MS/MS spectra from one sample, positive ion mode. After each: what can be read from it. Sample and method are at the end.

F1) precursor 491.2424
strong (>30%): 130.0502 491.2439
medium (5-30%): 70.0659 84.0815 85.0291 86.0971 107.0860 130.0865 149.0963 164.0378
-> By mass alone: 130.0502 C5H8NO3+, 107.0860 C8H11+, 86.0971 C5H12N+, 85.0291 C4H5O2+, 84.0815 C5H10N+, 70.0659 C4H8N+. Commonly read as 86.0971 (leucine or isoleucine immonium), 84.0815 (lysine or pipecolate immonium), 70.0659 (proline immonium), though other structures fit. tR 550 s.

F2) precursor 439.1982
strong (>30%): 98.0606 [C5H8NO+] 114.1030 [C5H12N3+] 157.1087 [C6H13N4O+] 265.0863 [C17H13O3+ (loss of C6H14N4O2)] 291.0657 [C18H11O4+ (loss of C5H16N4O)] 439.1989 [precursor]
medium (5-30%): 97.0766 [C5H9N2+] 115.0871 [C5H11N2O+] 283.0969 [C17H15O4+ (loss of C6H12N4O)] 421.1889 [C23H25N4O4+ (loss of H2O)]
-> [M+H]+ of C23H26N4O5; a weak lead is NC(N)=NCCCCNC(=O)C1c2cc(C=CC(=O)O)ccc2OC1c1ccc(O)cc1 or something close to it. Confidence 0.50. tR 565 s.
Structure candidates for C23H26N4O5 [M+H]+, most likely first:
- NC(N)=NCCCCNC(=O)C1c2cc(C=CC(=O)O)ccc2OC1c1ccc(O)cc1 (0.38)
- NC(N)=NCCCCNC(=O)C=Cc1ccc2c(c1)C(C(=O)O)C(c1ccc(O)cc1)O2 (0.07)
- N=C(N)NCCCCNC(=O)C1C(=Cc2ccc(O)cc2)C(=O)OC1c1ccc(O)cc1 (in silico) (0.03)
- other (0.52)

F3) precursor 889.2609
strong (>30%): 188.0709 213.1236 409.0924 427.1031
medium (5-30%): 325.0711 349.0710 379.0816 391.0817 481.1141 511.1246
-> No confident match or formula. tR 563 s.

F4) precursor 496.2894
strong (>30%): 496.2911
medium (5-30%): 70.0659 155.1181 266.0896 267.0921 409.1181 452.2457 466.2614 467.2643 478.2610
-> By mass alone: 70.0659 C4H8N+. Commonly read as 70.0659 (proline immonium), though other structures fit. tR 538 s.

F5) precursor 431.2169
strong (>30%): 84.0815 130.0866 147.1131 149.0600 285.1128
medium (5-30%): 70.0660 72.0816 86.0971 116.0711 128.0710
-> By mass alone: 147.1131 C6H15N2O2+, 128.0710 C6H10NO2+, 116.0711 C5H10NO2+, 86.0971 C5H12N+, 84.0815 C5H10N+, 72.0816 C4H10N+, 70.0660 C4H8N+. Commonly read as 86.0971 (leucine or isoleucine immonium), 84.0815 (lysine or pipecolate immonium), 70.0660 (proline immonium), though other structures fit. Formula candidates: C23H31N2O6+, score 0.15. tR 553 s.

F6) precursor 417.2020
strong (>30%): 84.0814 [C5H10N+] 130.0865 [C6H12NO2+] 147.1130 [C6H15N2O2+] 271.0970 [C16H15O4+ (loss of C6H14N2O2)]
medium (5-30%): 70.0659 [C4H8N+] 86.0971 [C5H12N+] 129.1026 [C6H13N2O+] 170.0603 [C11H8NO+] 231.0977 [C9H15N2O5+ (loss of C13H14O)] 253.0862 [C16H13O3+ (loss of C6H16N2O3)]
-> Ion C22H29N2O6+, likely [M+H]+ of C22H28N2O6; structure open. Confidence 0.81. tR 544 s.

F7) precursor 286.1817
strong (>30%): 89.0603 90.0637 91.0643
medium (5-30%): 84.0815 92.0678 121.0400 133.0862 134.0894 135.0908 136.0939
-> By mass alone: 89.0603 C4H9O2+, 84.0815 C5H10N+. Commonly read as 89.0603 (polyethylene glycol unit), though other structures fit. tR 540 s.

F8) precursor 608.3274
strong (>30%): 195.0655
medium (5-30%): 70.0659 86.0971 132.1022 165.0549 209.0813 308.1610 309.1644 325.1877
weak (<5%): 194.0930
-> By mass alone: 86.0971 C5H12N+, 70.0659 C4H8N+. tR 539 s.

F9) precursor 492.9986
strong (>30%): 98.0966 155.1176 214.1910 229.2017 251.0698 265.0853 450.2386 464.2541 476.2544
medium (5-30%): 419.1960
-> By mass alone: 98.0966 C6H12N+. tR 535 s.

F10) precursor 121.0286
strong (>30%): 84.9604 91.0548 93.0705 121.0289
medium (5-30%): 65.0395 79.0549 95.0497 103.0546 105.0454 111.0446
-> The ion is C7H5O2+. This ion alone may not settle the call. Some main peaks are unassigned, so the spectrum may be mixed. tR 559 s.

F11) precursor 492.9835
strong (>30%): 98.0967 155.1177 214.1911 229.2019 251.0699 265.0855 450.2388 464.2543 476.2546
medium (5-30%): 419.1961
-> By mass alone: 98.0967 C6H12N+. tR 537 s.

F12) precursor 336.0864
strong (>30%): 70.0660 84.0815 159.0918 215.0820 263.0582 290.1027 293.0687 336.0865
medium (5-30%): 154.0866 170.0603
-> By mass alone: 159.0918 C10H11N2+, 84.0815 C5H10N+, 70.0660 C4H8N+. Commonly read as 159.0918 (tryptophan immonium), 84.0815 (lysine or pipecolate immonium), 70.0660 (proline immonium), though other structures fit. tR 541 s.

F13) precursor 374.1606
strong (>30%): 191.0706 [C11H11O3+ (loss of C9H13NO3)] 209.0811 [C11H13O4+ (loss of C9H11NO2)]
medium (5-30%): 89.0604 [C4H9O2+] 90.0637 163.0757 [C10H11O2+] 165.0549 [C9H9O3+] 167.0706 [C9H11O3+]
weak (<5%): 120.0812 133.0863 [C6H13O3+] 149.0600 [C9H9O2+]
-> Ion formula probably C20H24NO6+. Confidence 0.90. tR 562 s.

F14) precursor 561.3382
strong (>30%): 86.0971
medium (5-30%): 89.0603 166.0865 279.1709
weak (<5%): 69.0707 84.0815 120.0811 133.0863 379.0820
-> Formula candidates: C27H49N2O10+, score 0.53. Under C27H49N2O10+: peaks explained: 279.1709 C15H23N2O3+, 166.0865 C9H12NO2+, 89.0603 C4H9O2+, 86.0971 C5H12N+. tR 539 s.

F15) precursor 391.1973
strong (>30%): 70.0659 [C4H8N+] 130.0654 [C9H8N+] 149.0236 [C8H5O3+]
medium (5-30%): 84.0815 [C5H10N+] 86.0971 [C5H12N+] 120.0811 [C8H10N+] 181.0975 [C9H13N2O2+] 208.1087 [C10H14N3O2+ (loss of C9H13NO3)] 243.0768 [C13H11N2O3+ (loss of C6H16N2O2)] 316.1660 [C17H22N3O3+ (loss of C2H5NO2)]
-> Ion formula probably C19H27N4O5+. Confidence 0.66. tR 542 s.

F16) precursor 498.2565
strong (>30%): 70.0660 [C4H8N+]
medium (5-30%): 86.0971 [C5H12N+] 116.0711 [C5H10NO2+] 169.1339 [C9H17N2O+] 183.1497 [C10H19N2O+] 226.1554 [C11H20N3O2+] 270.1093 [C11H16N3O5+] 284.1248 [C12H18N3O5+] 337.1877 355.1981 [C16H27N4O5+ (loss of C6H9NO3)]
-> Ion formula probably C22H36N5O8+. Confidence 0.59. tR 566 s.

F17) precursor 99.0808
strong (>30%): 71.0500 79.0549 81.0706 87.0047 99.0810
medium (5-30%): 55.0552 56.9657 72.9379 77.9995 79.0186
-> The ion is C6H11O+. tR 549 s.

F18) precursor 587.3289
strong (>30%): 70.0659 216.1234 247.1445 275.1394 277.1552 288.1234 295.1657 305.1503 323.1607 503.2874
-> By mass alone: 70.0659 C4H8N+. Commonly read as 70.0659 (proline immonium), though other structures fit. tR 538 s.

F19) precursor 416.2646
strong (>30%): 85.0291 [C4H5O2+] 99.0810 [C6H11O+] 416.2652 [precursor]
medium (5-30%): 60.0817 [C3H10N+] 71.0864 [C5H11+] 144.1023 [C7H14NO2+] 151.1121 [C10H15O+] 177.1278 [C12H17O+] 191.1436 [C13H19O+] 321.1708 [C18H25O5+ (loss of C3H13NO2)]
-> Tentatively the lipid CAR 14:2;O3 (C21H37NO7, [M+H]+). Confidence 0.58. tR 565 s.

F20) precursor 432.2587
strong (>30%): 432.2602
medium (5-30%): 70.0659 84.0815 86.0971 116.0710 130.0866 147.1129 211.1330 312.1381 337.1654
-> By mass alone: 147.1129 C6H15N2O2+, 116.0710 C5H10NO2+, 86.0971 C5H12N+, 84.0815 C5H10N+, 70.0659 C4H8N+. Commonly read as 86.0971 (leucine or isoleucine immonium), 84.0815 (lysine or pipecolate immonium), 70.0659 (proline immonium), though other structures fit. tR 553 s.

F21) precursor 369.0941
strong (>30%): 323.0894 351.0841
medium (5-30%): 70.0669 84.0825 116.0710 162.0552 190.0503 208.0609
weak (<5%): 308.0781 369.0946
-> Mass differences fit H2O to 351.0841, CH2O2 to 323.0894. Formula candidates: C15H17N2O9+, score 0.89. The first would be C15H16N2O9 as [M+H]+. Under C15H17N2O9+: peaks explained: 351.0841 C15H15N2O8+, 323.0894 C14H15N2O7+, 308.0781 C14H14NO7+, 208.0609 C10H10NO4+, 190.0503 C10H8NO3+, 162.0552 C9H8NO2+, 116.0710 C5H10NO2+. tR 536 s.

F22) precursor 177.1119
strong (>30%): 89.0604 [C4H9O2+ (loss of C4H8O2)]
medium (5-30%): 59.0501 [C3H7O+ (loss of C5H10O3)] 121.1016 128.9510 133.0862 [C6H13O3+ (loss of C2H4O)] 135.9455 145.0287 149.0237 177.1125 [precursor]
weak (<5%): 95.0861 [C7H11+ (loss of CH6O4)]
-> Ion formula probably C8H17O4+. Confidence 0.86. tR 540 s.

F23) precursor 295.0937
strong (>30%): 120.0447 [C7H6NO+ (loss of C7H5N5O)] 176.0570 [C7H6N5O+ (loss of C7H5NO)] 295.0944 [precursor]
medium (5-30%): 70.0659 84.0451 [C4H6NO+] 84.0815 120.0812 130.0865 148.0395 [C8H6NO2+ (loss of C6H5N5)] 166.0865
-> The ion is C14H11N6O2+. Likely class: Pteridines and derivatives. Confidence 1.00. tR 543 s.
Structure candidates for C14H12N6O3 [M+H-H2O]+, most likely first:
- Pteroic acid, Nc1nc(O)c2nc(CNc3ccc(C(=O)O)cc3)cnc2n1 (0.30)
- 4-[(2-amino-4-oxo-3H-pteridin-7-yl)methylamino]benzoic acid, Nc1nc2nc(CNc3ccc(C(=O)O)cc3)cnc2c(=O)[nH]1 (0.04)
- other (0.66)

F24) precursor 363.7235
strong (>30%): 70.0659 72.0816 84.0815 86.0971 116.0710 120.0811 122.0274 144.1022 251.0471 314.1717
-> By mass alone: 120.0811 C8H10N+, 116.0710 C5H10NO2+, 86.0971 C5H12N+, 84.0815 C5H10N+, 72.0816 C4H10N+, 70.0659 C4H8N+. Commonly read as 120.0811 (phenylalanine immonium), 86.0971 (leucine or isoleucine immonium), 84.0815 (lysine or pipecolate immonium), though other structures fit. tR 544 s.

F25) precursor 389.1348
strong (>30%): 224.0555 [C10H10NO5+ (loss of C9H11NO2)]
medium (5-30%): 84.0814 [C5H10N+] 116.0710 [C5H10NO2+] 164.0344 [C8H6NO3+] 191.0707 [C11H11O3+ (loss of C8H10N2O4)] 209.0813 [C11H13O4+ (loss of C8H8N2O3)]
weak (<5%): 114.0666 130.0866 [C6H12NO2+] 187.0872 246.1241
-> Ion C19H21N2O7+, likely [M+H]+ of C19H20N2O7; structure open. Likely class: Carboxylic acids and derivatives. Confidence 0.90. tR 550 s.

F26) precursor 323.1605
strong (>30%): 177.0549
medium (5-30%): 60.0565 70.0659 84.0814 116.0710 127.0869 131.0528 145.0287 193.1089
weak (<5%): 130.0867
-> Formula candidates: C16H23N2O5+, score 0.87. The first would be C16H22N2O5 as [M+H]+. Under C16H23N2O5+: assigned ions: 177.0549 C10H9O3+, 145.0287 C9H5O2+, 127.0869 C6H11N2O+, 116.0710 C5H10NO2+, 84.0814 C5H10N+, 70.0659 C4H8N+. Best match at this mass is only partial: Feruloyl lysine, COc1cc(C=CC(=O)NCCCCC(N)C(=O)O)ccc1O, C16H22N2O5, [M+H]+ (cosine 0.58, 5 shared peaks). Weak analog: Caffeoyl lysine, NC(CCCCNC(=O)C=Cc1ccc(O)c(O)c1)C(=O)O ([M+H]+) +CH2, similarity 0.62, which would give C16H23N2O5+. tR 542 s.

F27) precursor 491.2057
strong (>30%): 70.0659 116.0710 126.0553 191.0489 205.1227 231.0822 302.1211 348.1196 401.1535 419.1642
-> By mass alone: 116.0710 C5H10NO2+, 70.0659 C4H8N+. Commonly read as 70.0659 (proline immonium), though other structures fit. tR 540 s.

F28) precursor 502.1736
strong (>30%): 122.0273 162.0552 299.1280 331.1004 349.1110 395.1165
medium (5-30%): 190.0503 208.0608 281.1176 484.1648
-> Mass differences fit H2O to 484.1648. tR 536 s.

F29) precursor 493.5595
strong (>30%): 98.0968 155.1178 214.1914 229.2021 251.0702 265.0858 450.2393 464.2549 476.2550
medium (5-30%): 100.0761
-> By mass alone: 100.0761 C5H10NO+, 98.0968 C6H12N+. tR 537 s.

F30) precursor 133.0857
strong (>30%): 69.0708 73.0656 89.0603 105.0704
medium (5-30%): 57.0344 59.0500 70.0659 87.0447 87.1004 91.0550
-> Mass differences fit C2H6O to 87.0447, C2H4O2 to 73.0656, CH2O2 + H2O to 69.0708. By mass alone: 89.0603 C4H9O2+, 87.0447 C4H7O2+, 73.0656 C4H9O+, 70.0659 C4H8N+, 69.0708 C5H9+, 59.0500 C3H7O+, 57.0344 C3H5O+. Commonly read as 89.0603 (polyethylene glycol unit), 70.0659 (proline immonium), though other structures fit. tR 540 s.

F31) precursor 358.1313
strong (>30%): 191.0706 [C11H11O3+ (loss of C5H13NO3S)] 209.0811 [C11H13O4+ (loss of C5H11NO2S)]
medium (5-30%): 86.0971 [C5H12N+] 89.0603 [C4H9O2+] 116.0710 [C5H10NO2+] 133.0862 [C6H13O3+] 163.0756 [C10H11O2+ (loss of C6H13NO4S)] 165.0549 [C9H9O3+ (loss of C7H15NO3S)] 167.0706 [C9H11O3+ (loss of C7H13NO3S)] 211.1080
-> Ion C16H24NO6S+, likely [M+H]+ of C16H23NO6S; structure open. Likely class: Carboxylic acids and derivatives. Confidence 0.77. tR 553 s.

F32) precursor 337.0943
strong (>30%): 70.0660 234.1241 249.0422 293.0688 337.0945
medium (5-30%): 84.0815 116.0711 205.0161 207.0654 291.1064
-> By mass alone: 116.0711 C5H10NO2+, 84.0815 C5H10N+, 70.0660 C4H8N+. Commonly read as 84.0815 (lysine or pipecolate immonium), 70.0660 (proline immonium), though other structures fit. tR 540 s.

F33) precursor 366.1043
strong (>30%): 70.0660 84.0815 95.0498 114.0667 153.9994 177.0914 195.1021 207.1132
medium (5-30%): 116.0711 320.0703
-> By mass alone: 116.0711 C5H10NO2+, 114.0667 C4H8N3O+, 95.0498 C6H7O+, 84.0815 C5H10N+, 70.0660 C4H8N+. Commonly read as 84.0815 (lysine or pipecolate immonium), 70.0660 (proline immonium), though other structures fit. Formula candidates: C14H16N5O7+, score 0.26. tR 550 s.

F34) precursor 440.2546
strong (>30%): 70.0659 [C4H8N+] 72.0816 [C4H10N+] 84.0815 [C5H10N+] 120.0812 [C8H10N+] 147.0443 [C9H7O2+] 206.1181 [C12H16NO2+] 277.1917 [C16H25N2O2+ (loss of C9H9NO2)] 294.2181 [C16H28N3O2+ (loss of C9H6O2)] 301.1190 [C16H17N2O4+ (loss of C9H17N)] 357.1814 [C20H25N2O4+ (loss of C5H9N)]
-> Ion C25H34N3O4+, likely [M+H]+ of C25H33N3O4; structure open. Confidence 0.81. tR 548 s.
Structure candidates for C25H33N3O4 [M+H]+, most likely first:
- O=C(C=Cc1ccc(O)cc1)NCCCCNCCCNC(=O)CCc1ccc(O)cc1 (in silico) (0.13)
- other (0.87)

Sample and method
Organism: Mus musculus
Instrument: Q-Exactive
Study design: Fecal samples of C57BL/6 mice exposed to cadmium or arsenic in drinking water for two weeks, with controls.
Run details: medium: drinking water; material: feces; method: nanoLC Q-Exactive positive DDA; strain: C57BL/6; time: 2 weeks exposure
Project: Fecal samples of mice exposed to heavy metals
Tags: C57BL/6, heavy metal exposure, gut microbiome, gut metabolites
